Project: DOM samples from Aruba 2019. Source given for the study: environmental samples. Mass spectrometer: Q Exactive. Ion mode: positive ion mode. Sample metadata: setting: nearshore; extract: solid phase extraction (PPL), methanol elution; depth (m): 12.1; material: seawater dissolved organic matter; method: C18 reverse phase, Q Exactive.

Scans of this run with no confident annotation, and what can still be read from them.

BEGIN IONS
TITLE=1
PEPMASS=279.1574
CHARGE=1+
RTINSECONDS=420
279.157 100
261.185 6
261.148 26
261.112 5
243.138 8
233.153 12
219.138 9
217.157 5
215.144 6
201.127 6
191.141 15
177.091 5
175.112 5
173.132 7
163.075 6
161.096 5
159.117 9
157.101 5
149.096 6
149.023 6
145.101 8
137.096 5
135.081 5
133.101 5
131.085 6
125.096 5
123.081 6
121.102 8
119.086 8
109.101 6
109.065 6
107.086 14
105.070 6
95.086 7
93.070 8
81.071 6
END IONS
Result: Neutral losses: H2O to 261.148, 2 H2O to 243.138, CH2O2 to 233.153, C2H4O2 to 219.138. Small ions: 173.132 C13H17+, 161.096 C11H13O+, 159.117 C12H15+, 157.101 C12H13+, 149.096 C10H13O+, 145.101 C11H13+, 137.096 C9H13O+, 135.081 C9H11O+, 133.101 C10H13+, 131.085 C10H11+, 125.096 C8H13O+, 123.081 C8H11O+, 121.102 C9H13+, 119.086 C9H11+, 109.101 C8H13+, 109.065 C7H9O+, 107.086 C8H11+, 95.086 C7H11+, 93.070 C7H9+.

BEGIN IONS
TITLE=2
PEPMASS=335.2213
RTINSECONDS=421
335.222 72 C20H31O4+ (precursor)
317.211 81 C20H29O3+ loss of H2O
317.174 100
299.201 77 C20H27O2+ loss of 2 H2O
299.164 59
289.180 52 C18H25O3+ loss of C2H6O
271.169 65 C18H23O2+ loss of C2H8O2
215.143 43 C15H19O+
201.127 42 C14H17O+
197.132 44
183.117 42 C14H15+
173.132 47 C13H17+
171.117 51 C13H15+
163.111 46 C11H15O+
161.096 47 C11H13O+
159.117 50 C12H15+
157.101 50 C12H13+
149.096 47 C10H13O+
147.117 46 C11H15+
145.101 59 C11H13+
137.096 42 C9H13O+
135.080 47 C9H11O+
133.101 64 C10H13+
131.086 48 C10H11+
123.081 59 C8H11O+
121.101 59 C9H13+
119.086 70 C9H11+
111.081 42 C7H11O+
109.101 75 C8H13+
109.065 58 C7H9O+
107.086 89 C8H11+
105.070 59 C8H9+
95.086 74 C7H11+
95.050 37 C6H7O+
93.070 66 C7H9+
81.070 52 C6H9+
END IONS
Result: Ion C20H31O4+, likely [M+H]+ of C20H30O4; structure open. (p = 0.84)

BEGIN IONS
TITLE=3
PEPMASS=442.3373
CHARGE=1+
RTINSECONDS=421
425.311 12 C21H45O8+ loss of NH3
251.185 6 C12H27O5+
233.175 14 C12H25O4+
175.133 42 C9H19O3+
117.091 100 C6H13O2+
115.076 9 C6H11O2+
END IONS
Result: [M+NH4]+ of C21H44O8, probably PPG (7), CC(O)COC(C)COC(C)COC(C)COC(C)COC(C)COC(C)CO. Likely class: Organooxygen compounds. (p = 0.76).
Chance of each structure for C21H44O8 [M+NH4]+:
  PPG (7), CC(O)COC(C)COC(C)COC(C)COC(C)COC(C)COC(C)CO, p=0.76
  CC(O)COCC(C)OCC(C)OCC(C)OCC(C)OCC(C)OCC(C)O, p=0.04
  not listed, p=0.20

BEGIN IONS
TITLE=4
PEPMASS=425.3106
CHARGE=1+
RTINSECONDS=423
407.207 5
390.199 4
233.175 7 C12H25O4+
187.112 4 C13H15O+
175.133 27 C9H19O3+
161.096 4 C11H13O+
149.097 5 C10H13O+
133.101 5 C10H13+
123.081 5 C8H11O+
121.102 5 C9H13+
119.086 6 C9H11+
117.091 100 C6H13O2+
115.076 11 C6H11O2+
109.102 4 C8H13+
107.086 6 C8H11+
105.070 4 C8H9+
99.081 7 C6H11O+
97.065 5 C6H9O+
95.086 4 C7H11+
95.050 5 C6H7O+
81.070 6 C6H9+
END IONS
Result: Likely PPG (7), CC(O)COC(C)COC(C)COC(C)COC(C)COC(C)COC(C)CO or a close isomer (C21H44O8, [M+H]+). (p = 0.75).
Chance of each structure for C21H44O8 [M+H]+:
  PPG (7), CC(O)COC(C)COC(C)COC(C)COC(C)COC(C)COC(C)CO, p=0.33
  OCCCOCCCOCCCOCCCOCCCOCCCOCCCO, p=0.05
  CC(O)COCC(C)OCC(C)OCC(C)OCC(C)OCC(C)OCC(C)O, p=0.04
  not listed, p=0.58

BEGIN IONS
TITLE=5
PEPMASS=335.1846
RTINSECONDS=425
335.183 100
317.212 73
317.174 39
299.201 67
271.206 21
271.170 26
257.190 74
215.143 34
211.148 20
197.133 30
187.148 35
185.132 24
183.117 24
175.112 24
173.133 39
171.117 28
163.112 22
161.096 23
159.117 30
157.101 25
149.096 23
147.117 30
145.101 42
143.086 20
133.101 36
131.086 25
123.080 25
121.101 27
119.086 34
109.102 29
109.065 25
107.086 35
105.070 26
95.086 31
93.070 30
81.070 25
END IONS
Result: Neutral losses: H2O to 317.174, CH2O2 + H2O to 271.170, C6H10O5 to 173.133. Small ions: 173.133 C13H17+, 171.117 C13H15+, 163.112 C11H15O+, 161.096 C11H13O+, 159.117 C12H15+, 157.101 C12H13+, 149.096 C10H13O+, 147.117 C11H15+, 145.101 C11H13+, 143.086 C11H11+, 133.101 C10H13+, 131.086 C10H11+, 123.080 C8H11O+, 121.101 C9H13+, 119.086 C9H11+, 109.102 C8H13+, 109.065 C7H9O+, 107.086 C8H11+, 105.070 C8H9+, 95.086 C7H11+, 93.070 C7H9+, 81.070 C6H9+.

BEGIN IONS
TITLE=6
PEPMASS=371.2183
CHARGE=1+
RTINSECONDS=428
371.219 31 C19H27N6O2+ (precursor)
311.150 20 C17H19N4O2+ loss of C2H8N2
285.171 100 C16H21N4O+ loss of C3H6N2O
241.121 5 C12H13N6+
225.102 16 C14H13N2O+
199.123 78 C13H15N2+
192.113 21 C10H14N3O+
132.045 4 C8H6NO+
107.086 4 C8H11+
106.065 98 C7H8N+
87.056 6 C3H7N2O+
END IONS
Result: [M+H]+ of C19H26N6O2; best candidate, uncertain: CN(C)NC(=O)Nc1ccc(Cc2ccc(NC(=O)NN(C)C)cc2)cc1. Likely class: Benzene and substituted derivatives. (p = 0.52).
Chance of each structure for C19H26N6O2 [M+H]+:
  CN(C)NC(=O)Nc1ccc(Cc2ccc(NC(=O)NN(C)C)cc2)cc1, p=0.52
  CN(C)NC(=O)Nc1ccccc1Cc1ccccc1NC(=O)NN(C)C, p=0.05
  not listed, p=0.43

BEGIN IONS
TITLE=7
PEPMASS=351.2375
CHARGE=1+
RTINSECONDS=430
333.206 11
333.169 12
315.196 10
315.159 7
297.185 5
287.164 9
269.154 5
227.143 6
213.127 5
187.112 5 C13H15O+
185.132 6 C14H17+
175.112 6 C12H15O+
173.133 5 C13H17+
171.117 6 C13H15+
159.117 7 C12H15+
157.101 6 C12H13+
149.096 6 C10H13O+
147.117 7 C11H15+
145.101 10 C11H13+
137.096 5 C9H13O+
135.081 6 C9H11O+
133.101 8 C10H13+
131.086 6 C10H11+
123.081 10 C8H11O+
121.101 9 C9H13+
119.086 9 C9H11+
109.101 7 C8H13+
109.065 7 C7H9O+
107.086 11 C8H11+
105.070 7 C8H9+
101.060 100 C5H9O2+
97.065 5 C6H9O+
95.086 7 C7H11+
95.050 5 C6H7O+
93.070 7 C7H9+
81.070 7 C6H9+
END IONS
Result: Ion formula probably C17H35O7+. This spectrum alone may not be enough to confirm it. (p = 0.73)

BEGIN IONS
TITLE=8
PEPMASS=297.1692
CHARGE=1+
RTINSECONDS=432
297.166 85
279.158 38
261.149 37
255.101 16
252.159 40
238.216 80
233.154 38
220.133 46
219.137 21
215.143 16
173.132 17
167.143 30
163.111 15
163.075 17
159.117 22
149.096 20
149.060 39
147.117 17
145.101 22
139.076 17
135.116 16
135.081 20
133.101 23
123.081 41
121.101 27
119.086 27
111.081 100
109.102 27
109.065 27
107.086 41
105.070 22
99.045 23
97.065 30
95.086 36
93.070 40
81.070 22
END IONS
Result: Neutral losses: H2O to 279.158, 2 H2O to 261.149, CH2O2 + H2O to 233.154, C6H10O5 to 135.116. Small ions: 173.132 C13H17+, 167.143 C11H19O+, 163.111 C11H15O+, 159.117 C12H15+, 149.096 C10H13O+, 147.117 C11H15+, 145.101 C11H13+, 139.076 C8H11O2+, 135.081 C9H11O+, 133.101 C10H13+, 123.081 C8H11O+, 121.101 C9H13+, 119.086 C9H11+, 111.081 C7H11O+, 109.102 C8H13+, 109.065 C7H9O+, 107.086 C8H11+, 105.070 C8H9+, 99.045 C5H7O2+, 97.065 C6H9O+, 95.086 C7H11+, 93.070 C7H9+, 81.070 C6H9+.

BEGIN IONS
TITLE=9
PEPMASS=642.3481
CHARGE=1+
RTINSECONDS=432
301.216 18 C20H29O2+
289.091 5 C12H17O8+
283.206 9 C20H27O+
271.081 20 C12H15O7+
253.070 5 C12H13O6+
233.154 9 C15H21O2+
203.143 19 C14H19O+
187.060 5 C8H11O5+
175.148 5 C13H19+
169.049 6 C8H9O4+
163.060 21 C6H11O5+
145.050 52 C6H9O4+
127.039 100 C6H7O3+
109.029 22 C6H5O2+
103.039 55 C4H7O3+
99.044 15 C5H7O2+
97.029 40 C5H5O2+
85.029 47 C4H5O2+
81.034 5 C5H5O+
END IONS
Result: Tentatively CC1=CCOC(=O)CC(C)(O)CC(=O)OCC2OC(OC(=O)C3=CCCC4C3(C)CCC(C)C4(C)C(O)C1)C(O)C(O)C2O or a related isomer (C32H48O12, [M+NH4]+). (p = 0.50).
Chance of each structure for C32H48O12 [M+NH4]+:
  CC1=CCOC(=O)CC(C)(O)CC(=O)OCC2OC(OC(=O)C3=CCCC4C3(C)CCC(C)C4(C)C(O)C1)C(O)C(O)C2O, p=0.29
  not listed, p=0.71

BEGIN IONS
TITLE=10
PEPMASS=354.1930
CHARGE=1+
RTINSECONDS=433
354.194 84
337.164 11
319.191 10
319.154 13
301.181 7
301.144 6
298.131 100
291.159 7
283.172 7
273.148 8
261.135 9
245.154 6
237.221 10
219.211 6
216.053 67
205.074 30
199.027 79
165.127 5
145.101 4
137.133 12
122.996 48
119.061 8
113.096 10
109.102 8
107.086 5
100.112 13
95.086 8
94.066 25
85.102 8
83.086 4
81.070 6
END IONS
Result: Neutral losses: C4H8 to 298.131. Small ions: 165.127 C11H17O+, 137.133 C10H17+, 119.061 C7H7N2+, 113.096 C7H13O+, 109.102 C8H13+, 107.086 C8H11+, 100.112 C6H14N+, 95.086 C7H11+, 94.066 C6H8N+, 85.102 C6H13+, 81.070 C6H9+. Tentative formulas, best first: C18H29ClN3O2+ (85% of fragment height).

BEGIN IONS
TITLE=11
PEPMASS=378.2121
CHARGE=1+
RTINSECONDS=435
215.128 100 C11H19O4+
147.065 9 C6H11O4+
129.055 16 C6H9O3+
111.044 18 C6H7O2+
101.060 10 C5H9O2+
END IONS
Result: Ion C17H32NO8+, likely [M+NH4]+ of C17H28O8; structure open. Likely class: Carboxylic acids and derivatives. (p = 0.99).
Chance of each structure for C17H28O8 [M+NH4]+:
  CC(C)(COC(=O)CCCCC(=O)O)COC(=O)CCCCC(=O)O, p=0.30
  6-[5-(5-carboxypentanoyloxy)pentoxy]-6-oxohexanoic acid, O=C(O)CCCCC(=O)OCCCCCOC(=O)CCCCC(=O)O, p=0.10
  6-[3-(5-carboxypentanoyloxy)pentoxy]-6-oxohexanoic acid, CCC(CCOC(=O)CCCCC(=O)O)OC(=O)CCCCC(=O)O, p=0.07
  6-[4-(5-carboxypentanoyloxy)pentoxy]-6-oxohexanoic acid, CC(CCCOC(=O)CCCCC(=O)O)OC(=O)CCCCC(=O)O, p=0.04
  not listed, p=0.49

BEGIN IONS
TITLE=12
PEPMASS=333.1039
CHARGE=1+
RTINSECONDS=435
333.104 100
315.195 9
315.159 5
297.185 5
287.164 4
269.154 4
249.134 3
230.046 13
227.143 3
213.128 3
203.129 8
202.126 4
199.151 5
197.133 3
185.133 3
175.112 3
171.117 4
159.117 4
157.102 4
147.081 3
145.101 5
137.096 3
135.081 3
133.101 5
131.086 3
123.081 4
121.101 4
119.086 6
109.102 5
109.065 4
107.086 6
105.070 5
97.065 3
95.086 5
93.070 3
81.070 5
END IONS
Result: Small ions: 137.096 C9H13O+, 133.101 C10H13+, 131.086 C10H11+, 123.081 C8H11O+, 121.101 C9H13+, 119.086 C9H11+, 109.102 C8H13+, 109.065 C7H9O+, 107.086 C8H11+, 105.070 C8H9+, 97.065 C6H9O+, 95.086 C7H11+, 93.070 C7H9+, 81.070 C6H9+.

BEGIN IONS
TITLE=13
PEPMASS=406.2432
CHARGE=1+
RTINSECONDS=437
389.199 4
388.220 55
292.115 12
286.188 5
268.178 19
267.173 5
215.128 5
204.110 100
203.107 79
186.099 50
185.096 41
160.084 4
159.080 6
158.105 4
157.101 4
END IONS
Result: Ion formula probably C19H36NO8+. Much of the strong signal is not assigned to this ion.

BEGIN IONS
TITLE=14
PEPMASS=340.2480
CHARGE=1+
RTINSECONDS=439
323.187 47
323.150 32
305.212 15 C19H29O3+ loss of H2O + NH3
305.176 100
305.139 38
287.165 52
277.180 29 C17H25O3+ loss of C2H9NO
277.146 17
269.155 14
263.127 15
259.170 74 C17H23O2+ loss of C2H11NO2
259.135 14
245.117 14
241.159 28 C17H21O+ loss of C2H13NO3
231.137 17
217.123 18
199.148 14
179.106 15 C11H15O2+
175.112 14 C12H15O+
161.096 19 C11H13O+
159.117 24 C12H15+
157.101 15 C12H13+
151.075 19 C9H11O2+
145.101 21 C11H13+
135.080 21 C9H11O+
133.101 17 C10H13+
123.081 17 C8H11O+
121.102 16 C9H13+
119.086 18 C9H11+
109.102 17 C8H13+
109.065 16 C7H9O+
107.086 24 C8H11+
105.070 14 C8H9+
95.086 20 C7H11+
93.070 20 C7H9+
81.071 17 C6H9+
END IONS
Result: Ion formula probably C19H34NO4+. (p = 0.81)

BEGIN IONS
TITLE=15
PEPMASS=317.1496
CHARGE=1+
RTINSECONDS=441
299.199 54
299.137 33
289.154 61 C16H21N2O3+ loss of CO
282.178 15
281.190 17
271.144 42 C16H19N2O2+ loss of CH2O2
257.189 17
257.128 42 C15H17N2O2+ loss of C2H4O2
239.143 16
229.134 100 C14H17N2O+ loss of C3H4O3
197.133 20 C15H17+
185.132 16 C14H17+
183.117 16 C14H15+
173.133 16 C13H17+
173.096 15 C12H13O+
171.117 21 C13H15+
159.117 24 C12H15+
157.101 20 C12H13+
149.096 16 C10H13O+
147.117 24 C11H15+
145.101 26 C11H13+
143.085 16 C11H11+
133.101 26 C10H13+
131.085 21 C10H11+
123.081 19 C8H11O+
121.101 23 C9H13+
119.086 31 C9H11+
109.101 26 C8H13+
109.065 18 C7H9O+
107.086 46 C8H11+
105.070 24 C8H9+
95.086 32 C7H11+
93.070 26 C7H9+
85.065 29 C5H9O+
81.070 29 C6H9+
79.055 16 C6H7+
END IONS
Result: Ion C17H21N2O4+, likely [M+H]+ of C17H20N2O4; structure open. (p = 0.71)

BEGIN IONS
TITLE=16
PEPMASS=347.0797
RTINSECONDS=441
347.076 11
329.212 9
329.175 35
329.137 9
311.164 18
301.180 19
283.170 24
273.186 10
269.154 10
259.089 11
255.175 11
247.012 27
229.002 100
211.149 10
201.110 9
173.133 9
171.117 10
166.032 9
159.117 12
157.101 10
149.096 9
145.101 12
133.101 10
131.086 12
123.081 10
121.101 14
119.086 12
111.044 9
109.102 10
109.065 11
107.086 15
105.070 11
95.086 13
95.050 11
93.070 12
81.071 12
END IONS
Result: Small ions: 171.117 C13H15+, 159.117 C12H15+, 157.101 C12H13+, 149.096 C10H13O+, 145.101 C11H13+, 133.101 C10H13+, 131.086 C10H11+, 123.081 C8H11O+, 121.101 C9H13+, 119.086 C9H11+, 111.044 C6H7O2+, 109.102 C8H13+, 109.065 C7H9O+, 107.086 C8H11+, 105.070 C8H9+, 95.086 C7H11+, 95.050 C6H7O+, 93.070 C7H9+, 81.071 C6H9+.
